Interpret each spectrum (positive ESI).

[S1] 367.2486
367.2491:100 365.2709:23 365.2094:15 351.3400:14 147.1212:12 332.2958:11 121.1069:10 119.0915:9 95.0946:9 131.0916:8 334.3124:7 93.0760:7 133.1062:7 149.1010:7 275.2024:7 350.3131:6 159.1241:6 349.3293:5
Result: Small ions: 159.1241 C6H15N4O+. No formula scored well. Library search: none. RT 5.6 min.

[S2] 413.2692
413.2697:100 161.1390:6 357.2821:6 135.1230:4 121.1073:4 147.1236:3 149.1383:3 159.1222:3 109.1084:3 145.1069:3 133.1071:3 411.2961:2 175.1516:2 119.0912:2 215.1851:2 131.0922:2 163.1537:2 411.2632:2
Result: Composition C24H38NaO4+; not identified further. This scan alone may not settle the call. RT 5.8 min.

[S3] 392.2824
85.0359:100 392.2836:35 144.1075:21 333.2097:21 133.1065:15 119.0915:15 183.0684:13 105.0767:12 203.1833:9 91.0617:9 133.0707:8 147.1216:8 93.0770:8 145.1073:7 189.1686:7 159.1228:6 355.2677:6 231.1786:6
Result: Best ion formula, uncertain: C23H38NO4+. RT 6.0 min.

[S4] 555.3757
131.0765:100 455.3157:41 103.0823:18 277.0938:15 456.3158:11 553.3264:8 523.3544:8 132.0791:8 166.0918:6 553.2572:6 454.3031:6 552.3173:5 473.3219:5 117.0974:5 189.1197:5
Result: Best ion formula, uncertain: C27H55O11+. Another ion of the same compound would help confirm this. Some main peaks are unassigned, so the spectrum may be mixed. RT 5.5 min.

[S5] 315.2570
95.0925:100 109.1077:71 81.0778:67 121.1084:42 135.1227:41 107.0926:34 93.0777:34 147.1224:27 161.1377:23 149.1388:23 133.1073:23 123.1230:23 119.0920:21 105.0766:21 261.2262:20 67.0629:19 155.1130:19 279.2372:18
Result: C18H35O4+; most likely C18H34O4 as [M+H]+. No structure assigned. Some main peaks are unassigned, so the spectrum may be mixed. RT 5.8 min.

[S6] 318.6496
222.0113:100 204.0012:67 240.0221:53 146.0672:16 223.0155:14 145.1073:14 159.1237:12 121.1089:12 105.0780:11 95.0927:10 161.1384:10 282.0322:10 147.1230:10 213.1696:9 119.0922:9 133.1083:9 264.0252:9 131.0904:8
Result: No formula scored well. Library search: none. RT 5.9 min.

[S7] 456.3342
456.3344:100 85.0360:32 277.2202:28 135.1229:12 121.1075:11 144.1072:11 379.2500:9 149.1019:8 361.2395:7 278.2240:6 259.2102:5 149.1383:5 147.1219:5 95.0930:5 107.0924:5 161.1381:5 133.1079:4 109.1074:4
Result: Best ion formula, uncertain: C25H46NO6+. RT 5.6 min.

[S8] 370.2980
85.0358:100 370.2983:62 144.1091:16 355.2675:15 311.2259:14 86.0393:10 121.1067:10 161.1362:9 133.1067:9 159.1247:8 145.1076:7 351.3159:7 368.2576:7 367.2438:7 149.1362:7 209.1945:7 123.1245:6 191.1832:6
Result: Best ion formula, uncertain: C21H40NO4+. This scan alone may not settle the call. RT 6.0 min.

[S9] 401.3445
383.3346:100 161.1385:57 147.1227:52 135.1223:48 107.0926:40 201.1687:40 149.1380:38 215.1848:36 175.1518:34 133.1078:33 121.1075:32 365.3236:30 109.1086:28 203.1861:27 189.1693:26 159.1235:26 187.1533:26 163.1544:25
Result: Composition C27H45O2+; not identified further. Some main peaks are unassigned, so the spectrum may be mixed. RT 5.9 min.

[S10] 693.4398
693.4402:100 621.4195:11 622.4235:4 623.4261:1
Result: C33H66NaO13+; most likely C33H66O13 as [M+Na]+. No structure assigned. Another ion of the same compound would help confirm this. RT 6.0 min.

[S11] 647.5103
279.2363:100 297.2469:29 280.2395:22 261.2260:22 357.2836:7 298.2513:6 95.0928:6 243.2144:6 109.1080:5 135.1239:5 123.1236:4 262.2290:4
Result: Best ion formula, uncertain: C36H71O9+. Some main peaks are unassigned, so the spectrum may be mixed. RT 6.2 min.

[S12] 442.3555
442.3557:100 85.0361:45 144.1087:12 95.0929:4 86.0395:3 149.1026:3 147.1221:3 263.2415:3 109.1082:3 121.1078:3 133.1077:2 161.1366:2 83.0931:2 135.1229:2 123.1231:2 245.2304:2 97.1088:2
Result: Best ion formula, uncertain: C25H48NO5+. RT 5.7 min.

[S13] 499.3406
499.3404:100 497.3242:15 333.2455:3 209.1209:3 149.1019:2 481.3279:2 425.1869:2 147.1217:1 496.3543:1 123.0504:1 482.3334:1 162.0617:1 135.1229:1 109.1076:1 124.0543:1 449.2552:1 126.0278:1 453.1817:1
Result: Best ion formula, uncertain: C29H48NaO5+. This scan alone may not settle the call. RT 5.6 min.

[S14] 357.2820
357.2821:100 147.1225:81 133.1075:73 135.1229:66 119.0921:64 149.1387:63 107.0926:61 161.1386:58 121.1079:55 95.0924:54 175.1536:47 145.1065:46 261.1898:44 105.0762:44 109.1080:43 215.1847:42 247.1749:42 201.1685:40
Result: Best ion formula, uncertain: C24H37O2+. Some main peaks are unassigned, so the spectrum may be mixed. RT 5.8 min.

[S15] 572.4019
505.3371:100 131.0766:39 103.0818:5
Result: C27H58NO11+; most likely C27H54O11 as [M+NH4]+. No structure assigned. Class: Organooxygen compounds. This scan alone may not settle the call. RT 5.5 min.
Ranked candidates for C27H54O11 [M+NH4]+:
CC(O)COC(C)COC(C)COC(C)COC(C)COC(C)COC(C)COC(C)COC(C)C(=O)O (in silico), p=0.19
CC(O)COC(C)COC(C)COC(C)C(=O)OC(C)COC(C)COC(C)COC(C)COC(C)CO, p=0.06
CC(O)COC(C)COC(C)COC(C)COC(C)COC(C)COC(C)COC(C)COCCC(=O)O, p=0.03
something else, p=0.72
Assigned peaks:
505.3371 C26H49O9+ (loss of CH9NO2)

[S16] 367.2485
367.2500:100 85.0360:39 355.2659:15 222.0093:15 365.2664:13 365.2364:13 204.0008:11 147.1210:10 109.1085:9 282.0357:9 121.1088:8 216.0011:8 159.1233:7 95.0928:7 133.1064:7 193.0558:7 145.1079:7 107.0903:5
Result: Best ion formula, uncertain: C21H35O5+. This scan alone may not settle the call. Some main peaks are unassigned, so the spectrum may be mixed. RT 6.0 min.

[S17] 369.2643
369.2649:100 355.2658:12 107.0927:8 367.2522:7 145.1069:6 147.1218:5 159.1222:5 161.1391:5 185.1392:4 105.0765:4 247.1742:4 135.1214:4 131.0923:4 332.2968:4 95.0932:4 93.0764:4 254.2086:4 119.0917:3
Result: Best ion formula, uncertain: C21H37O5+. Another ion of the same compound would help confirm this. RT 5.5 min.

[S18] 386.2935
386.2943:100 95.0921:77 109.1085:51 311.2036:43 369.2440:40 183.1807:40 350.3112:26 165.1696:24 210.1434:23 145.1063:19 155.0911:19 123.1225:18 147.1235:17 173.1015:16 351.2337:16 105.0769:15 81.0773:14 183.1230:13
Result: Best ion formula, uncertain: C21H40NO5+. This scan alone may not settle the call. Some main peaks are unassigned, so the spectrum may be mixed. RT 5.5 min.

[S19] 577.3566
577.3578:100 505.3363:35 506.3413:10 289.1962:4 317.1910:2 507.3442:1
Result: C27H54NaO11+; most likely C27H54O11 as [M+Na]+. No structure assigned. Class: Organooxygen compounds. Another ion of the same compound would help confirm this. RT 5.4 min.

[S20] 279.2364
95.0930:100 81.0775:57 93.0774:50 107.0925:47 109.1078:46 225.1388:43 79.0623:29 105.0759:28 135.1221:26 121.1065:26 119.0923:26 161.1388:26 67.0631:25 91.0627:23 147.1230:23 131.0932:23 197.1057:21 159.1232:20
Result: Composition C18H31O2+; not identified further. Some main peaks are unassigned, so the spectrum may be mixed. RT 5.7 min.

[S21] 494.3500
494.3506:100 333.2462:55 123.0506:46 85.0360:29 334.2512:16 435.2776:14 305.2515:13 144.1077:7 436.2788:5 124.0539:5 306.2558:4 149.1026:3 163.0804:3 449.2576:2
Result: Best ion formula, uncertain: C28H48NO6+. RT 5.7 min.

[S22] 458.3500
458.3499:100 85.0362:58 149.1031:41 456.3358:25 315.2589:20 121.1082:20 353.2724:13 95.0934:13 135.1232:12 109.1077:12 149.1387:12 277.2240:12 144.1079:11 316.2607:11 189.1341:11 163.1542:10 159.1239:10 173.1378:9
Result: Small ions: 159.1239 C6H15N4O+. No formula scored well. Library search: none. RT 5.9 min.

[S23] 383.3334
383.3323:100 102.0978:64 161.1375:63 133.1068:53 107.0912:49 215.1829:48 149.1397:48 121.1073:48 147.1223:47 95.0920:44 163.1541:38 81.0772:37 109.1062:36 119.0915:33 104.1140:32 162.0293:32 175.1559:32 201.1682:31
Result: Composition C27H43O+; not identified further. Some main peaks are unassigned, so the spectrum may be mixed. RT 5.9 min.

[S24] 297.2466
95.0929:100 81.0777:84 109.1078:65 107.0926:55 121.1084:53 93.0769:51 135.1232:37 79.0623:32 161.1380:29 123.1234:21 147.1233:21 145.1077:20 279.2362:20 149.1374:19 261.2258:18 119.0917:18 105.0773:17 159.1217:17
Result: Best ion formula, uncertain: C18H33O3+. Some main peaks are unassigned, so the spectrum may be mixed. RT 5.8 min.

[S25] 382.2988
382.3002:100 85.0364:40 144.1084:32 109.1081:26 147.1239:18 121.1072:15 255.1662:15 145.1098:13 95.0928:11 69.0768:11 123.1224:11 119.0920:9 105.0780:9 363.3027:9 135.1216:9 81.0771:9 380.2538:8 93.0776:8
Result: Best ion formula, uncertain: C22H40NO4+. This scan alone may not settle the call. RT 5.8 min.

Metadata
Organism: Mus musculus
Mass spectrometer: impact
Preparation in this study: Frozen fecal pellets extracted with 50% methanol; reverse-phase C18 LC-MS on a Bruker maXis Impact QTOF, ESI positive mode.
Health: healthy
Extract: 50% methanol
Treatment: uninfected control
Infection phase: post
Time: day 10 post-infection
Method: LC-MS C18 positive ESI, maXis Impact
Latitude and longitude as deposited: 32.84 N, 117.26 W
Material: feces
Tags: Chagas, fecal, Trypanosoma cruzi
